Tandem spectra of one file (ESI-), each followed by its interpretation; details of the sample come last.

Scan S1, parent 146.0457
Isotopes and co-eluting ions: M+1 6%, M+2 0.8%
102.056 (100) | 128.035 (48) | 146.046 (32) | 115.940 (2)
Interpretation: Tentatively glutamic acid, NC(CCC(=O)O)C(=O)O or a related isomer (C5H9NO4, [M-H]-). Eluted at 548 s. CE 40.
Fragment ions: 102.056: C4H8NO2- loss of CO2 | 128.035: C5H6NO3- loss of H2O | 146.046: C5H8NO4- (precursor)
Possible structures for C5H9NO4 [M-H]- (probability): glutamic acid, NC(CCC(=O)O)C(=O)O (43%) | threo-beta-Methylaspartic acid, CC(C(=O)O)C(N)C(=O)O (14%) | none of these (43%)

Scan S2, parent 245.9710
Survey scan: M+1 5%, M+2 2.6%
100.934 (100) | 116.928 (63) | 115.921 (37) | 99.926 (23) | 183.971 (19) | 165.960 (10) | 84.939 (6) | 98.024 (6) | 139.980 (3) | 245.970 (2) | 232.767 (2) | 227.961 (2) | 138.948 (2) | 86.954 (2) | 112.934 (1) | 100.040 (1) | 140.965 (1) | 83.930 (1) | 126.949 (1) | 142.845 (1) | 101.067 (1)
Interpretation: Likely inorganic or metal-containing ion. Eluted at 549 s. CE 40.

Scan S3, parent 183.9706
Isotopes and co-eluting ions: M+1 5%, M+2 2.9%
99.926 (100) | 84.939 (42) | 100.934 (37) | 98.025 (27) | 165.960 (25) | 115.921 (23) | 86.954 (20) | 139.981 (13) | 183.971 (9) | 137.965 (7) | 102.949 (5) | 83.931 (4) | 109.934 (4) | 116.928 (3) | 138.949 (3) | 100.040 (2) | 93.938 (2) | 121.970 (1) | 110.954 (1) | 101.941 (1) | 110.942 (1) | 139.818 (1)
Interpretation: Likely inorganic or metal-containing ion. Eluted at 549 s. CE 40.

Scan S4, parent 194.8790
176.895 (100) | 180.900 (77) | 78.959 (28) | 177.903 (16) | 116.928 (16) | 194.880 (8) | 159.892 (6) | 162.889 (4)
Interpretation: Likely inorganic or metal-containing ion. The spectrum may be mixed. Eluted at 549 s. CE 40.

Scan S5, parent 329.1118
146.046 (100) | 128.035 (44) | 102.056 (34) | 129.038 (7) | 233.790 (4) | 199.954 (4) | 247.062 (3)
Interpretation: By mass alone: 146.046 C5H8NO4-, 128.035 C5H6NO3-, 102.056 C4H8NO2-. Formula: undetermined. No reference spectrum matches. Eluted at 549 s. CE 40.

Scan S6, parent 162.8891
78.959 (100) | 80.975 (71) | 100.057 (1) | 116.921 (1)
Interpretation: Likely inorganic or metal-containing ion. This scan alone may not settle the call. Eluted at 550 s. CE 40.

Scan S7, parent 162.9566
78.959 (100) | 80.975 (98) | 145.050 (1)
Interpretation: Likely inorganic or metal-containing ion. Eluted at 550 s. CE 40.

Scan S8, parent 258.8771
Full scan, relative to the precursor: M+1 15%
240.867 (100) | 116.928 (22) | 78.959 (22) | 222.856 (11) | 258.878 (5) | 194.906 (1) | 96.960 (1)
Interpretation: Likely inorganic or metal-containing ion. Eluted at 550 s. CE 40.

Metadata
Instrument: Thermo Q Exactive HF-X Orbitrap
Method: data-dependent MS/MS, negative mode
Run type: pooled QC
Sample metadata: chromatography: HILIC; SeQuant ZIC- pHILIC (150 x 2.1mm,5um); material: Brain
Title: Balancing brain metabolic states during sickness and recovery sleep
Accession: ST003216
